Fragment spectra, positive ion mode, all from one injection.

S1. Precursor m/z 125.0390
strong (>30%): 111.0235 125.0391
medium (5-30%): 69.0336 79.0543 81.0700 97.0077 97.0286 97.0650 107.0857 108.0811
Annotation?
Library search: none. No formula scored well. Losses from the precursor: C2H4 to 97.0077. RT 5.7 min.

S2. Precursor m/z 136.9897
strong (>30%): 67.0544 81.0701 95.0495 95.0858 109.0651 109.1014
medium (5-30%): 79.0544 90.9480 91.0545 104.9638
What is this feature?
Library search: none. No formula scored well. Losses from the precursor: CH4O to 104.9638, C2H6O to 90.9480. RT 5.8 min.

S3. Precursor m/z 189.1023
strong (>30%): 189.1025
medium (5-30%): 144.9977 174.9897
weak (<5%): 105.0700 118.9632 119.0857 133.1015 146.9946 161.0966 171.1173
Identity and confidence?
Best ion formula, uncertain: C11H13N2O+. The call may need more than this one scan. RT 5.7 min.

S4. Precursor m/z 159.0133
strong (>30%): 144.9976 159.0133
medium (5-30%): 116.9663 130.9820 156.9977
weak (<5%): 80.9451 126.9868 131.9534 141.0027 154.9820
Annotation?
Likely inorganic or metal-containing ion. This scan alone may not settle the call. (p = 0.78). RT 5.6 min.

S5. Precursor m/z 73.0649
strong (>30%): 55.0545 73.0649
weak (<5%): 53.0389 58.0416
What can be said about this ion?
Likely formula C4H8O ([M+H]+, ion C4H9O+). Likely class: Organooxygen compounds. (p = 0.95). RT 5.7 min.
Ranked candidates for C4H8O [M+H]+: Butanone, CCC(C)=O: 0.47 | 2-methylpropanal, CC(C)C=O: 0.11 | other: 0.42
Annotated peaks: 55.0545: C4H7+ (loss of H2O) | 73.0649: C4H9O+ precursor

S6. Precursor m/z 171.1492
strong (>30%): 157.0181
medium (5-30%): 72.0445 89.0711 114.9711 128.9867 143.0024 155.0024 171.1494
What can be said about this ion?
Best ion formula, uncertain: C9H19N2O+. Some main peaks are unassigned, so the spectrum may be mixed. RT 5.7 min.

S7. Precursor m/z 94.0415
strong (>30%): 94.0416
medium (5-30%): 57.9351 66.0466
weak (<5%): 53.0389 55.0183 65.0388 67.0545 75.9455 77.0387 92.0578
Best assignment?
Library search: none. No formula scored well. Losses from the precursor: CO to 66.0466. Small ions: 77.0387 C6H5+, 65.0388 C5H5+, 55.0183 C3H3O+, 53.0389 C4H5+. RT 5.8 min.

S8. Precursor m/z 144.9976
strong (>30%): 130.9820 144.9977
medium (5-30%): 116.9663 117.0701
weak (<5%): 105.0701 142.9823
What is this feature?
Likely inorganic or metal-containing ion. (p = 0.80). RT 5.7 min.

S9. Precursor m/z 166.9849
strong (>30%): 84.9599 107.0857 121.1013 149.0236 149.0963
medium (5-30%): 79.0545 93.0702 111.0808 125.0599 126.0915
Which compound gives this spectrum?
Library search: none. No formula scored well. RT 5.7 min.

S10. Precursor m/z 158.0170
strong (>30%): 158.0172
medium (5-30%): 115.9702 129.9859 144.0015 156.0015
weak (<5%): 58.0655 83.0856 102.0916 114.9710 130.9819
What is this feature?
Likely metal adduct ion. (p = 0.65). RT 5.7 min.

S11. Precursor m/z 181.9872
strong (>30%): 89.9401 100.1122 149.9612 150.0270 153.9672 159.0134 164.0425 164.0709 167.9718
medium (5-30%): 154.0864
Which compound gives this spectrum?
Likely inorganic or metal-containing ion. (p = 0.80). RT 5.6 min.

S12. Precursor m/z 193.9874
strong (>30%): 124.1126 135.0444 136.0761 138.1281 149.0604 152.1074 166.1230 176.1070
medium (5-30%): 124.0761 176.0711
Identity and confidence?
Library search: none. No formula scored well. RT 5.6 min.

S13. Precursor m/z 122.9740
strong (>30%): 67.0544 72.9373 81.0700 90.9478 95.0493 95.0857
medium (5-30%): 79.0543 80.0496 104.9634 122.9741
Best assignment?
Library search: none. No formula scored well. Losses from the precursor: H2O to 104.9634, CH4O to 90.9478. RT 5.7 min.

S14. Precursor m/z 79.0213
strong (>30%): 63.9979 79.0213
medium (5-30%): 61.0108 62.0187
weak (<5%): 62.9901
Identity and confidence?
Best structure, with high confidence: Dimethyl sulfoxide, C[S+](C)[O-] (C2H6OS, [M+H]+). (p = 0.90). RT 5.7 min.
Ranked candidates for C2H6OS [M+H]+: Dimethyl sulfoxide, C[S+](C)[O-]: 0.90 | other: 0.10
Annotated peaks: 61.0108: C2H5S+ (loss of H2O) | 79.0213: C2H7OS+ precursor

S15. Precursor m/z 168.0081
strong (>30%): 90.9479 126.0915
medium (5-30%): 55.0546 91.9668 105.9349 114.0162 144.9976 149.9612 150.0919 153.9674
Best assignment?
Likely iron adduct ion: FeC3H12O4+. (p = 0.94). RT 5.8 min.

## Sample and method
MS platform: Q Exactive HF
Preparation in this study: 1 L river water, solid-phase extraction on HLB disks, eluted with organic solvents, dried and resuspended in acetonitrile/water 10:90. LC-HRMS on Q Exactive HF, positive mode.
Method: LC-HRMS Q Exactive HF, positive mode
Setting: river, Luxembourg monitoring
Extract: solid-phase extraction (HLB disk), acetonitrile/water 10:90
Material: river surface water
Dataset: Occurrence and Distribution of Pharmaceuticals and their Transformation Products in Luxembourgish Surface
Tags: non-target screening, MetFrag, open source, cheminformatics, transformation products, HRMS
